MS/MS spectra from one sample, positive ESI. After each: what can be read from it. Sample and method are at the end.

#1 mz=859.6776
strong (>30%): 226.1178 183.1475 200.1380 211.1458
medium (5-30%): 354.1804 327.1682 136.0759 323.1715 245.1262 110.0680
By mass alone: 136.0759 C8H10NO+. Elutes at 300 s.

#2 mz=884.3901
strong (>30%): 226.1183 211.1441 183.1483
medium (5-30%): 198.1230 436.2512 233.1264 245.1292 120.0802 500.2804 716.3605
By mass alone: 120.0802 C8H10N+. Elutes at 301 s.

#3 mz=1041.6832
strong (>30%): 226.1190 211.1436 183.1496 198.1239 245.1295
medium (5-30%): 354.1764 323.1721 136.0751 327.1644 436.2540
Unknown. Elutes at 301 s.

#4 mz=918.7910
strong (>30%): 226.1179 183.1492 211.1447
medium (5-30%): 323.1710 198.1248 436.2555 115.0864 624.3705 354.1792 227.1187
By mass alone: 115.0864 C5H11N2O+. Elutes at 302 s.

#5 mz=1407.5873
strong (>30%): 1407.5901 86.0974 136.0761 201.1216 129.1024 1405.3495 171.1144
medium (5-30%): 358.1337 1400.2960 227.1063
By mass alone: 136.0761 C8H10NO+, 129.1024 C6H13N2O+. Elutes at 362 s.

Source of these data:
Sample origin: Homo sapiens
MS platform: maXis
Extract: methanol-water (4:1)
Material: breast milk
Clinical group: healthy
Method: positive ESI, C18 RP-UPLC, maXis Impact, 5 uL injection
Tags: breast milk, GNPS, SEED CMI
